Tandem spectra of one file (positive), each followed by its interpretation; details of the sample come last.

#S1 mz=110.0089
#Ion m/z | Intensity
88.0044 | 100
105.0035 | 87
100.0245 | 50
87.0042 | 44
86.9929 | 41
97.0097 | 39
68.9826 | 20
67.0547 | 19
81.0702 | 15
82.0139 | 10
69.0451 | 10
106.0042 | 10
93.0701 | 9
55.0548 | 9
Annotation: Reads as magnesium adduct ion (MgC3H4NO2+). A better scan would help confirm this. Confidence 0.94. It comes off at 3.3 min.

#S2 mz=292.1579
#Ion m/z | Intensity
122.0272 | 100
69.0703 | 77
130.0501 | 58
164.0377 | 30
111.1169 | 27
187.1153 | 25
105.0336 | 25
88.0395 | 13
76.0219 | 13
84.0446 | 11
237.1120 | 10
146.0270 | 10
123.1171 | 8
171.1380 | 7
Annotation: Likely formula C13H25NO4S ([M+H]+, ion C13H26NO4S+). Class: Carboxylic acids and derivatives. Confidence 0.86. It comes off at 3.3 min.
Peaks: 187.1153: C10H19OS+ (loss of C3H7NO3); 171.1380: C10H19O2+ (loss of C3H7NO2S); 164.0377: C5H10NO3S+ (loss of C8H16O); 146.0270: C5H8NO2S+ (loss of C8H18O2); 130.0501: C5H8NO3+ (loss of C8H18OS); 123.1171: C9H15+ (loss of C4H11NO4S); 122.0272: C3H8NO2S+ (loss of C10H18O2); 111.1169: C8H15+ (loss of C5H11NO4S); 105.0336: C7H5O+ (loss of C6H21NO3S); 88.0395: C3H6NO2+; 84.0446: C4H6NO+; 76.0219: C2H6NS+; 69.0703: C5H9+
Candidates for C13H25NO4S [M+H]+, with the chance of each: CCCCCCCC(O)SCC(NC(C)=O)C(=O)O (in silico): 0.09; CCCCCC(CCO)SCC(NC(C)=O)C(=O)O (in silico): 0.03; other: 0.88

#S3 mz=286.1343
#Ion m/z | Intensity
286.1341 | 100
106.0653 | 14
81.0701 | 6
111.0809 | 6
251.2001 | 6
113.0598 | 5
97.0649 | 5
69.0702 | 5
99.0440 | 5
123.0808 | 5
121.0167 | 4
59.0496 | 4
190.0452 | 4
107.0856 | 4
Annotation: Low-mass fragments fit 107.0856 C8H11+, 106.0653 C7H8N+, 81.0701 C6H9+, 69.0702 C5H9+, 59.0496 C3H7O+. Formula: undetermined. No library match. It comes off at 3.3 min.

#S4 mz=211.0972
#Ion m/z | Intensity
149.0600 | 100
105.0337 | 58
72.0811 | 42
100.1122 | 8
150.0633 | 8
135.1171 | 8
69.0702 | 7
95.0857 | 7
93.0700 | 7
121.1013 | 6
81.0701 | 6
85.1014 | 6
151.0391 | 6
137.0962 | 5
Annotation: [M+H]+ of C11H14O4; a weak lead is 2-(2-Hydroxyethoxy)ethyl benzoate, O=C(OCCOCCO)c1ccccc1 or something close to it. Class: Benzene and substituted derivatives. Confidence 0.50. It comes off at 3.3 min.
Peaks: 151.0391: C8H7O3+ (loss of C3H8O); 149.0600: C9H9O2+ (loss of C2H6O2); 137.0962: C9H13O+ (loss of C2H2O3); 121.1013: C9H13+ (loss of C2H2O4); 105.0337: C7H5O+ (loss of C4H10O3); 95.0857: C7H11+ (loss of C4H4O4); 93.0700: C7H9+ (loss of C4H6O4); 81.0701: C6H9+ (loss of C5H6O4); 69.0702: C5H9+ (loss of C6H6O4)
Candidates for C11H14O4 [M+H]+, with the chance of each: 2-(2-Hydroxyethoxy)ethyl benzoate, O=C(OCCOCCO)c1ccccc1: 0.42; other: 0.58

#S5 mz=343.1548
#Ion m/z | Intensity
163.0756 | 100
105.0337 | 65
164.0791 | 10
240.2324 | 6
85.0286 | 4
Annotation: Tentatively Di(propylene glycol) dibenzoate, CC(COCC(C)OC(=O)c1ccccc1)OC(=O)c1ccccc1 (C20H22O5, [M+H]+). Class: Benzene and substituted derivatives. Confidence 0.60. It comes off at 3.3 min.
Peaks: 163.0756: C10H11O2+ (loss of C10H12O3); 105.0337: C7H5O+; 85.0286: C4H5O2+
Candidates for C20H22O5 [M+H]+, with the chance of each: Di(propylene glycol) dibenzoate, CC(COCC(C)OC(=O)c1ccccc1)OC(=O)c1ccccc1: 0.60; 2-(2-benzoyloxypropoxy)propyl benzoate, CC(COC(=O)c1ccccc1)OCC(C)OC(=O)c1ccccc1: 0.11; 3-(3-benzoyloxypropoxy)propyl benzoate, O=C(OCCCOCCCOC(=O)c1ccccc1)c1ccccc1: 0.10; 2-(1-benzoyloxypropan-2-yloxy)propyl benzoate, CC(COC(=O)c1ccccc1)OC(C)COC(=O)c1ccccc1: 0.09; other: 0.10

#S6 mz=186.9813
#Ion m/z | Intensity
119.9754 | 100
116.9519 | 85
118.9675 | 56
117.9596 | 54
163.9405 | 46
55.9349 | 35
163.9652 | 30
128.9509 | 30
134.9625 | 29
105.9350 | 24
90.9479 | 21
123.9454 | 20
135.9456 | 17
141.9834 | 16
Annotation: Likely inorganic or metal-containing ion. Confidence 0.80. It comes off at 3.3 min.

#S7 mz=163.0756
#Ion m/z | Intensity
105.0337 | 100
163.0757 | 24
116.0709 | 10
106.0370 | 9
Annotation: [M+H]+ of C10H10O2, probably Benzoylacetone, CC(=O)CC(=O)c1ccccc1. A better scan would help confirm this. Confidence 0.73. It comes off at 3.4 min.
Peaks: 163.0757: precursor; 105.0337: C7H5O+ benzoyl
Candidates for C10H10O2 [M+H]+, with the chance of each: Benzoylacetone, CC(=O)CC(=O)c1ccccc1: 0.73; other: 0.27

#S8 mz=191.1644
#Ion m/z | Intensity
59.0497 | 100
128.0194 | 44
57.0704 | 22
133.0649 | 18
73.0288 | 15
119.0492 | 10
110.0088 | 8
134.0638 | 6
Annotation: Likely formula C10H22O3 ([M+H]+, ion C10H23O3+). Class: Organooxygen compounds. Confidence 0.89. It comes off at 3.4 min.
Peaks: 73.0288: C3H5O2+ (loss of C7H18O); 59.0497: C3H7O+ (loss of C7H16O2); 57.0704: C4H9+ (loss of C6H14O3)
Candidates for C10H22O3 [M+H]+, with the chance of each: 1-(1-butoxypropan-2-yloxy)propan-2-ol, CCCCOCC(C)OCC(C)O: 0.27; 2-(2-butoxypropoxy)propan-1-ol, CCCCOC(C)COC(C)CO: 0.05; 3-(3-butoxypropoxy)propan-1-ol, CCCCOCCCOCCCO (in silico): 0.03; 1-(2-butoxypropoxy)propan-2-ol, CCCCOC(C)COCC(C)O: 0.03; other: 0.62

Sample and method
Source: Mus musculus
Instrument: Q Exactive
Sample metadata: method: C18 positive mode DDA Q Exactive
Project: Maternal Infant Mouse Antibiotics
Repository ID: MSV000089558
